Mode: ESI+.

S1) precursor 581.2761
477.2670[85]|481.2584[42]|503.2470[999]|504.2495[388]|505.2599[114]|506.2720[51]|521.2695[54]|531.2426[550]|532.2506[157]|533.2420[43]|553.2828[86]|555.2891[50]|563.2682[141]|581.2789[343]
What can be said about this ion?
Mass differences fit H2O to 563.2682. Candidate ion formulas, none certain: C34H37N4O5+ (score 0.12, explains 91%). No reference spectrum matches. Observed at 8.0 min.

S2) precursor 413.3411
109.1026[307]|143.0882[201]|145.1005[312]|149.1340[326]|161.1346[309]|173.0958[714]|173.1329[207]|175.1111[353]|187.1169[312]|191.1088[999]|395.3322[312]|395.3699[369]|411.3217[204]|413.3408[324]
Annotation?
The ion is C28H45O2+. Some main peaks are unassigned, so the spectrum may be mixed. Observed at 8.0 min.

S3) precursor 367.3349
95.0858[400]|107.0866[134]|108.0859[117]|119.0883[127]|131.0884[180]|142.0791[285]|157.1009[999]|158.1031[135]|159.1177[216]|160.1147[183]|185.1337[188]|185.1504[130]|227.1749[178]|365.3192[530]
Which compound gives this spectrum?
The ion is C27H43+. This scan alone may not settle the call. Observed at 8.1 min.

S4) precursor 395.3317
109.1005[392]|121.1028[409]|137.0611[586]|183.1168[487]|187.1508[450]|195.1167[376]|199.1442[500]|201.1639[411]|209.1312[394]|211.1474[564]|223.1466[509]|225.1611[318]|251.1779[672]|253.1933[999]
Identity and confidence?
Ion formula probably C28H43O+. This ion alone may not settle the call. Some main peaks are unassigned, so the spectrum may be mixed. Observed at 8.1 min.

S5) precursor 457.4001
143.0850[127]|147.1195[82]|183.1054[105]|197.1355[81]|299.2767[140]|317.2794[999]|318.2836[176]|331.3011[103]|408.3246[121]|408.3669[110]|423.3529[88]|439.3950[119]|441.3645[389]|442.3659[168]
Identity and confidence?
Ion formula probably C31H53O2+. This scan alone may not settle the call. Some main peaks are unassigned, so the spectrum may be mixed. Observed at 8.1 min.

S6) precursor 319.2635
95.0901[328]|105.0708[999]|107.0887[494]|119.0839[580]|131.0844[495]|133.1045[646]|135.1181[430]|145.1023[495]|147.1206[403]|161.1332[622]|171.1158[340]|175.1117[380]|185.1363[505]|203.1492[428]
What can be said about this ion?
The ion is C21H35O2+. Some main peaks are unassigned, so the spectrum may be mixed. Observed at 8.2 min.

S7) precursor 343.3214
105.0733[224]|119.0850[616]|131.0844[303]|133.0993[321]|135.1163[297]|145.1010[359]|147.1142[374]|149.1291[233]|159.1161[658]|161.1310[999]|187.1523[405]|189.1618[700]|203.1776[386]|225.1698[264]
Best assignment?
No confident formula. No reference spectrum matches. Observed at 8.2 min.

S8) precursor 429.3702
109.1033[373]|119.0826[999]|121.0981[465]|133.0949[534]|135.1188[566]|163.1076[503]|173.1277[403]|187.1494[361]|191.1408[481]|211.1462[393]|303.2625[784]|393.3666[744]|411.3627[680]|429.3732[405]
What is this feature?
Ion formula probably C29H49O2+. Some main peaks are unassigned, so the spectrum may be mixed. Observed at 8.4 min.

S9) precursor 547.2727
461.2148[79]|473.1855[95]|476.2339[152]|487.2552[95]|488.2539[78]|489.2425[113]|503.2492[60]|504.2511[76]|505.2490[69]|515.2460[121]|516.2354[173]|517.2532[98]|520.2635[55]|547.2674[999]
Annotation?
Mass differences fit HCN to 520.2635, CH4O to 515.2460, C2H4O2 to 487.2552. No confident formula. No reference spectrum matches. Observed at 8.4 min.

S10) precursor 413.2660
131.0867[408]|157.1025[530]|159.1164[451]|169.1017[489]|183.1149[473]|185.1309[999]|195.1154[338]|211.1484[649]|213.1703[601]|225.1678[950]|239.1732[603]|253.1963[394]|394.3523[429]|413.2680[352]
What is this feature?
Likely formula C24H38O4 ([M+Na]+, ion C24H38NaO4+). This scan alone may not settle the call. Confidence 0.81. Observed at 8.5 min.
Possible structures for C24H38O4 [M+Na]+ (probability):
Diisooctyl phthalate, CC(C)CCCCCOC(=O)c1ccccc1C(=O)OCCCCCC(C)C 27%
Dioctyl Phthalate, CCCCCCCCOC(=O)c1ccccc1C(=O)OCCCCCCCC 16%
CCCCCCC(C)OC(=O)c1ccccc1C(=O)OC(C)CCCCCC 7%
2-hexadecoxycarbonylbenzoic acid, CCCCCCCCCCCCCCCCOC(=O)c1ccccc1C(=O)O 3%
not listed 47%
Annotated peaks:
413.2680 C24H38NaO4+ precursor
253.1963 C19H25+
211.1484 C16H19+
169.1017 C13H13+
159.1164 C12H15+
157.1025 C12H13+
131.0867 C10H11+

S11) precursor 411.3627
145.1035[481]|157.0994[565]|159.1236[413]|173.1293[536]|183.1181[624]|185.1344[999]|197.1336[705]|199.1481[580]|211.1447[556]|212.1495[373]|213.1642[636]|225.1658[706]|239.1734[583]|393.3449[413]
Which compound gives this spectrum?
Ion formula probably C29H47O+. Some main peaks are unassigned, so the spectrum may be mixed. Observed at 8.6 min.

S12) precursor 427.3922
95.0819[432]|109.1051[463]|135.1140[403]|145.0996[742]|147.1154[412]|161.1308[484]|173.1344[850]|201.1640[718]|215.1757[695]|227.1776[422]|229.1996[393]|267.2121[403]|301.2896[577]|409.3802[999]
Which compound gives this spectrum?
The ion is C30H51O+. Some main peaks are unassigned, so the spectrum may be mixed. Observed at 8.6 min.

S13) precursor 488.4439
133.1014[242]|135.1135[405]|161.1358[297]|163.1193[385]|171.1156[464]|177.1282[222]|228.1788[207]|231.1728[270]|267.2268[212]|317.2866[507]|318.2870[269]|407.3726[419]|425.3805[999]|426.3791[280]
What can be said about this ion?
Ion formula probably C32H58NO2+. This scan alone may not settle the call. Some main peaks are unassigned, so the spectrum may be mixed. Observed at 8.6 min.

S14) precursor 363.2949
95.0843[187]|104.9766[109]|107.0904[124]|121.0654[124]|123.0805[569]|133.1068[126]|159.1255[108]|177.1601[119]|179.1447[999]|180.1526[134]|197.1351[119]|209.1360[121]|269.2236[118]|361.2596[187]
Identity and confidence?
No confident formula. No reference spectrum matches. Observed at 8.7 min.

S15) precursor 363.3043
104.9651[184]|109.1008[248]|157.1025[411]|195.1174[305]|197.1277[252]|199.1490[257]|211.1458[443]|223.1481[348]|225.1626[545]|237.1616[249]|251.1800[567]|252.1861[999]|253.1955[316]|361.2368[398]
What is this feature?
Candidate ion formulas, none certain: C27H39+ (score 0.70, explains 64%). Assuming C27H39+: fragment formulas: 253.1955 C19H25+, 251.1800 C19H23+, 225.1626 C17H21+, 223.1481 C17H19+, 199.1490 C15H19+, 195.1174 C15H15+, 157.1025 C12H13+, 109.1008 C8H13+. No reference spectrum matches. Observed at 8.7 min.

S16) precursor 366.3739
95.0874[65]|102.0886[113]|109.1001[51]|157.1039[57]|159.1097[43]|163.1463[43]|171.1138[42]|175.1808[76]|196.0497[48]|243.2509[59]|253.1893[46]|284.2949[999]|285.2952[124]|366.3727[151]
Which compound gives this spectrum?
[M+H]+ of C24H47NO; a weak lead is N-cyclohexyloctadecanamide, CCCCCCCCCCCCCCCCCC(=O)NC1CCCCC1 or something close to it. This scan alone may not settle the call. Confidence 0.59. Observed at 8.8 min.
Possible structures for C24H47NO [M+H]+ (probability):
N-cyclohexyloctadecanamide, CCCCCCCCCCCCCCCCCC(=O)NC1CCCCC1 59%
not listed 41%
Annotated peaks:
366.3727 C24H48NO+ precursor
284.2949 C18H38NO+ (C6H10 lost)
109.1001 C8H13+

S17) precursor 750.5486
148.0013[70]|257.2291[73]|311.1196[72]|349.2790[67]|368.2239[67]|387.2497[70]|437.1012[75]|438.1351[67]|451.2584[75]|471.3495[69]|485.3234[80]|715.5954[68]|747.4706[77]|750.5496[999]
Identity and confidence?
Ion formula probably C41H77NNaO9+. This ion alone may not settle the call. Confidence 0.87. Observed at 8.8 min.
Annotated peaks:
750.5496 C41H77NNaO9+ precursor
387.2497 C22H36NaO4+
368.2239 C23H30NO3+
148.0013 C5H3NNaO3+

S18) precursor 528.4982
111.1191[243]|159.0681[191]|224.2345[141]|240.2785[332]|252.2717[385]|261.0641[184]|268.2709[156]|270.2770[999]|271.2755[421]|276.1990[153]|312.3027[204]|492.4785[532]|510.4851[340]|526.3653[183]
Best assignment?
The ion is C32H66NO4+. Observed at 8.8 min.

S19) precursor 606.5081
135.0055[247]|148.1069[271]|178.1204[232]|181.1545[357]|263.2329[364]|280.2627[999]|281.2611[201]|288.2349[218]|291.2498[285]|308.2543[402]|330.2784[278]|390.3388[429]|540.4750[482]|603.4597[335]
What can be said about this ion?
Ion formula probably C37H68NO5+. This scan alone may not settle the call. Some main peaks are unassigned, so the spectrum may be mixed. Observed at 8.8 min.

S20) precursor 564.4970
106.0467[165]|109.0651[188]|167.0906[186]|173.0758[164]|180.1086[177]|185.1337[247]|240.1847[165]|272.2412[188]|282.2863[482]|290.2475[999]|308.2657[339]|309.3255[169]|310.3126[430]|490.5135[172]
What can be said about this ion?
Ion formula probably C35H66NO4+. Observed at 8.9 min.

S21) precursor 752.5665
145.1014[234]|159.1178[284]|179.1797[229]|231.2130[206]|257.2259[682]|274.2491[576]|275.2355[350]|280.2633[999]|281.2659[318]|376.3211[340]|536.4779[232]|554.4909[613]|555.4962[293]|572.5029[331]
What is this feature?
Tentatively the lipid HexCer 37:4;O3 (C43H77NO9, [M+H]+). Confidence 0.51. Observed at 8.9 min.
Annotated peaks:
572.5029 C37H66NO3+
376.3211 C24H42NO2+
280.2633 C18H34NO+
275.2355 C19H31O+
257.2259 C19H29+
179.1797 C13H23+
159.1178 C12H15+
145.1014 C11H13+

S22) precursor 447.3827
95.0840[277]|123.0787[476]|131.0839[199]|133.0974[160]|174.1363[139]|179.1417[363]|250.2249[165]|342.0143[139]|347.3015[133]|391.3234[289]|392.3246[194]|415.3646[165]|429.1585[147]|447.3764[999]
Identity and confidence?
Mass differences fit C4H8 to 391.3234. No confident formula. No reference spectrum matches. Observed at 8.9 min.

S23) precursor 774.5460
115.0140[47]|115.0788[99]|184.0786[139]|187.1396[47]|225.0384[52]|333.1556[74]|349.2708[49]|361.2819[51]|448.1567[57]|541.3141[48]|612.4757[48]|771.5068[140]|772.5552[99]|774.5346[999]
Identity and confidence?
Ion formula probably C43H77NNaO9+. This ion alone may not settle the call. Observed at 8.9 min.

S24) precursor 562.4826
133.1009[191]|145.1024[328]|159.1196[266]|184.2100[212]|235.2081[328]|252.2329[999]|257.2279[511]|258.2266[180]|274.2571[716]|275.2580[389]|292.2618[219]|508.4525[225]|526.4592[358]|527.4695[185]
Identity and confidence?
Ion formula probably C35H64NO4+. Confidence 0.86. Observed at 8.9 min.
Annotated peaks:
526.4592 C35H60NO2+ (2 H2O lost)
508.4525 C35H58NO+ (3 H2O lost)
292.2618 C19H34NO+
275.2580 C16H35O3+
257.2279 C19H29+
252.2329 C16H30NO+
145.1024 C11H13+
133.1009 C10H13+

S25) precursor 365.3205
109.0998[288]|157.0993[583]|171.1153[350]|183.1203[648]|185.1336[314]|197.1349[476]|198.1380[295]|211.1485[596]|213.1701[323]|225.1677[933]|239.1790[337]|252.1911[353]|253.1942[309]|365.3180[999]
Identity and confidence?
Ion formula probably C27H41+. Some main peaks are unassigned, so the spectrum may be mixed. Observed at 9.0 min.

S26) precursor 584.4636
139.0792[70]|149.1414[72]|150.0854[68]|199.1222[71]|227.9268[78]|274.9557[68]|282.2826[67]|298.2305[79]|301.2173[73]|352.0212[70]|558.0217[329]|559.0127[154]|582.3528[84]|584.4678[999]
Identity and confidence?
Ion formula probably C35H63NNaO4+. This ion alone may not settle the call. Observed at 9.0 min.

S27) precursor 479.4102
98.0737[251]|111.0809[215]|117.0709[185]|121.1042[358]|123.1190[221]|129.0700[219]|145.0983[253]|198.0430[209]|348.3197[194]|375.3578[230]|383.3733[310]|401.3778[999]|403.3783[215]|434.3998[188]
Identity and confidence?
By mass alone: 129.0700 C10H9+, 117.0709 C9H9+. No confident formula. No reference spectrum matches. Observed at 9.0 min.

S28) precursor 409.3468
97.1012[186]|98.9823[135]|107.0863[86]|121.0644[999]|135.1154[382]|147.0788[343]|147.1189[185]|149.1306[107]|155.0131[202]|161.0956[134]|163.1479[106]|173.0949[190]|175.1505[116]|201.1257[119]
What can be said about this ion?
Ion formula probably C29H45O+. Confidence 0.57. Observed at 9.1 min.
Annotated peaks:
173.0949 C12H13O+
163.1479 C12H19+
161.0956 C11H13O+
121.0644 C8H9O+
107.0863 C8H11+
97.1012 C7H13+

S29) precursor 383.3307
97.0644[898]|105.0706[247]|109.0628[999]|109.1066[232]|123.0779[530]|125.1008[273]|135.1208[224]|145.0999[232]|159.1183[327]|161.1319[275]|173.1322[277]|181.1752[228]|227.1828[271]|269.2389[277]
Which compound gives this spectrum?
By mass alone: 159.1183 C12H15+, 105.0706 C8H9+. No confident formula. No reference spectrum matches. Observed at 9.1 min.

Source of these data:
Organism: Oculina patagonica
MS platform: maXis
Study design: Oculina patagonica corals and the pathogens Vibrio mediterranei and Vibrio coralliilyticus were studied alone and together, in petri-dish cultures and in coral experiments at 20 and 28 °C. Corals were uninfected, infected, or exposed to vibrios enclosed in dialysis membranes. The aim was to see how Vibrio competition changes coral metabolomes.
Material: coral tissue
Setting: 20 °C
Method: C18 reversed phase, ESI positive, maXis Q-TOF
Treatment: uninfected control
Project: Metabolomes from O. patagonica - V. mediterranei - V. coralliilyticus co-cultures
